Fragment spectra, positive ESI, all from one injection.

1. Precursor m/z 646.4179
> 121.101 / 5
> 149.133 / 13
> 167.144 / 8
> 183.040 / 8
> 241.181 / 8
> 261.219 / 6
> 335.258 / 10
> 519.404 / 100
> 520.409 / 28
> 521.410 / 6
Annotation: Low-mass fragments fit 167.144 C11H19O+, 149.133 C11H17+. Elutes at 8.6 min.

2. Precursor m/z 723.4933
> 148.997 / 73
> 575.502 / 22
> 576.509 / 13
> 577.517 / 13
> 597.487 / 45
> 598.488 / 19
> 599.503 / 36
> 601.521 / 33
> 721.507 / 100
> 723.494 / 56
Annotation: The ion is C39H73NaO8P+. Likely class: Glycerophospholipids. Elutes at 8.4 min.
Peak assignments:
  148.997: C2H7NaO4P+
  599.503: C37H68NaO4+
  723.494: precursor

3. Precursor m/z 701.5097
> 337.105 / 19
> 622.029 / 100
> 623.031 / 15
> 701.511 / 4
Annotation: The ion is C39H74O8P+. A better scan would help confirm this. Some main peaks are unassigned, so the spectrum may be mixed. Elutes at 8.2 min.

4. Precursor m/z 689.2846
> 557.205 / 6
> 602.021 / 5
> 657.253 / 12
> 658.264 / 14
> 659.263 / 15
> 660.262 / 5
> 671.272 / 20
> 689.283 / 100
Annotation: Ranked ion formulas (unconfirmed): C39H42N2NaO8+ (score 0.16, explains 65%). Precursor loses H2O to 671.272. Elutes at 6.2 min.

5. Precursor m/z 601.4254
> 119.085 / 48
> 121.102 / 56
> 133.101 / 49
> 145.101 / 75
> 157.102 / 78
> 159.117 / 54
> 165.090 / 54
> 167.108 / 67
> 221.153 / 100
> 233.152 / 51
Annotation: The ion is C40H57O4+. Likely class: Prenol lipids. Elutes at 8.4 min.
Peak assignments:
  119.085: C9H11+
  121.102: C9H13+
  133.101: C10H13+
  145.101: C11H13+
  157.102: C12H13+
  159.117: C12H15+
  165.090: C10H13O2+
  167.108: C10H15O2+

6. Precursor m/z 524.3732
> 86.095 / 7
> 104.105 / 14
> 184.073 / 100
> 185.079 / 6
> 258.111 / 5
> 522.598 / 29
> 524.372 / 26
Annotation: The ion is C26H55NO7P+. Likely class: Glycerophospholipids. A better scan would help confirm this. Elutes at 7.7 min.
Peak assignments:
  184.073: C5H15NO4P+
  258.111: C8H21NO6P+
  524.372: precursor

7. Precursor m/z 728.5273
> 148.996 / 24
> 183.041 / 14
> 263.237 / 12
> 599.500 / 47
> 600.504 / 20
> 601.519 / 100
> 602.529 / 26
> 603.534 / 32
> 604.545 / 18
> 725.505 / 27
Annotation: No confident match or formula. Elutes at 8.7 min.

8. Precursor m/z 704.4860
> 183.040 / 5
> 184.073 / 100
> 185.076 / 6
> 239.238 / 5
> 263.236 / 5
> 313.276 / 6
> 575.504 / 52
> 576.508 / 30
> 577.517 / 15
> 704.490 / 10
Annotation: Ion formula probably C37H71NO9P+. Likely class: Glycerophospholipids. Elutes at 7.9 min.
Peak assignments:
  184.073: C5H15NO4P+
  239.238: C16H31O+
  704.490: precursor

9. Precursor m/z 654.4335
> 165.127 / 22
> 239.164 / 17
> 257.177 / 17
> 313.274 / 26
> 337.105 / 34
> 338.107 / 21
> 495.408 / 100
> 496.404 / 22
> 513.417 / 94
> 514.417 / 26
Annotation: Unknown. Elutes at 7.3 min.

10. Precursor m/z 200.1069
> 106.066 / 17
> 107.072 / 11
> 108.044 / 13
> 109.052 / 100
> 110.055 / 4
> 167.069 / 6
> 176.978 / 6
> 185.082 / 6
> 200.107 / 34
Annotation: [M+H]+ of C13H13NO; a weak lead is 3-(4-methylanilino)phenol, Cc1ccc(Nc2cccc(O)c2)cc1 or something close to it. Likely class: Benzene and substituted derivatives. Elutes at 5.6 min.
Peak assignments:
  106.066: C7H8N+ loss of C6H6O
  108.044: C6H6NO+ loss of C7H8
  109.052: C6H7NO+•
  200.107: precursor

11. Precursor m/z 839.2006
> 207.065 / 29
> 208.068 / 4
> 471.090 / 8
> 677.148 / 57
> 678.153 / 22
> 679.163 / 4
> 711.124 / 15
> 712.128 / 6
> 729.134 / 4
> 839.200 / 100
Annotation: C38H40NaO20+; most likely C38H40O20 as [M+Na]+. No structure assigned. Likely class: Flavonoids. Elutes at 4.3 min.
Peak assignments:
  207.065: C11H11O4+
  471.090: C21H20NaO11+
  677.148: C32H30NaO15+
  679.163: C32H32NaO15+
  839.200: precursor
Possible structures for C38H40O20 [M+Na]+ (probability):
  COc1cc(C=CC(=O)OCC2OC(Oc3ccc(-c4oc5cc(O)cc(O)c5c(=O)c4OC4OC(CO)C(O)C(O)C4O)cc3)C(O)C(O)C2O)cc(OC)c1O: 0.11
  COc1cc(C=CC(=O)OCC2OC(Oc3cc(O)c4c(=O)c(OC5OC(CO)C(O)C(O)C5O)c(-c5ccc(O)cc5)oc4c3)C(O)C(O)C2O)cc(OC)c1O: 0.09
  COc1cc(C=CC(=O)OCC2OC(Oc3c(-c4ccc(O)cc4)oc4cc(OC5OC(CO)C(O)C(O)C5O)cc(O)c4c3=O)C(O)C(O)C2O)cc(OC)c1O: 0.04
  none of these: 0.76

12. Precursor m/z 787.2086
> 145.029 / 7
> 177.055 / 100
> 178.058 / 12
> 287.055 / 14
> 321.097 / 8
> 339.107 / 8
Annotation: [M+H]+ of C37H38O19; a weak lead is COc1cc(C=CC(=O)OCC2OC(Oc3c(-c4ccc(O)cc4)oc4cc(OC5OC(CO)C(O)C(O)C5O)cc(O)c4c3=O)C(O)C(O)C2O)ccc1O or something close to it. Elutes at 4.3 min.
Peak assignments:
  145.029: C9H5O2+
  177.055: C10H9O3+
  287.055: C15H11O6+
  321.097: C16H17O7+
  339.107: C16H19O8+
Possible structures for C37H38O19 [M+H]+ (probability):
  COc1cc(C=CC(=O)OCC2OC(OC3C(Oc4c(-c5ccc(O)cc5)oc5cc(O)cc(O)c5c4=O)OC(CO)C(O)C3O)C(O)C(O)C2O)ccc1O: 0.09
  COc1cc(C=CC(=O)OCC2OC(Oc3c(-c4ccc(O)cc4)oc4cc(OC5OC(CO)C(O)C(O)C5O)cc(O)c4c3=O)C(O)C(O)C2O)ccc1O: 0.05
  COc1cc(C=CC(=O)OC2C(Oc3cc(O)c4c(=O)c(OC5OC(CO)C(O)C(O)C5O)c(-c5ccc(O)cc5)oc4c3)OC(CO)C(O)C2O)ccc1O: 0.05
  Allivictoside F, COc1cc(C=CC(=O)OC2C(Oc3c(-c4ccc(O)cc4)oc4cc(OC5OC(CO)C(O)C(O)C5O)cc(O)c4c3=O)OC(CO)C(O)C2O)ccc1O: 0.04
  none of these: 0.77

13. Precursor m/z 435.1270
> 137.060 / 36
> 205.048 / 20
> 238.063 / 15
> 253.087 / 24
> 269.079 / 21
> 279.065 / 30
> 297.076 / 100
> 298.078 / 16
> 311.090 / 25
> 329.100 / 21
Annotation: C19H24NaO10+; most likely C19H24O10 as [M+Na]+. No structure assigned. A better scan would help confirm this. Elutes at 4.5 min.
Peak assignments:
  137.060: C8H9O2+
  205.048: C9H10NaO4+
  238.063: C15H10O3+•
  253.087: C16H13O3+
  269.079: C14H14NaO4+
  279.065: C17H11O4+
  297.076: C17H13O5+
  311.090: C18H15O5+
  329.100: C16H18NaO6+
Possible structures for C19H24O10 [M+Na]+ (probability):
  C=CCc1ccc(OC2OC(COC(=O)CC(=O)O)C(O)C(O)C2O)c(OC)c1: 0.40
  none of these: 0.60

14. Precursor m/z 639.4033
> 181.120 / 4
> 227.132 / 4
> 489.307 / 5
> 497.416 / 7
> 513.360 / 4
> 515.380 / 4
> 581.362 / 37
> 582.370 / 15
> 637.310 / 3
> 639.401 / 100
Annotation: Ion formula probably C40H56NaO5+. This ion alone may not settle the call. Elutes at 8.7 min.

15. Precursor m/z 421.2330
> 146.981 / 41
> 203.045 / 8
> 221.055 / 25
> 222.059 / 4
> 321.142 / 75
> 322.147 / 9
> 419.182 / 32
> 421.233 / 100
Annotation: C18H39NaO7P+; most likely C18H39O7P as [M+Na]+. No structure assigned. Elutes at 7.3 min.

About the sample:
Source given for the study: food metagenome
Mass spectrometer: maXis
Preparation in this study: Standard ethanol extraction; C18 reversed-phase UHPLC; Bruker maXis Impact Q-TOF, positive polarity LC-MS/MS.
Material: arugula
Method: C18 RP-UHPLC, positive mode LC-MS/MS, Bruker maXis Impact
Extract: ethanol
Study: GFOP - Food - Plate2 fruit vegetable
MassIVE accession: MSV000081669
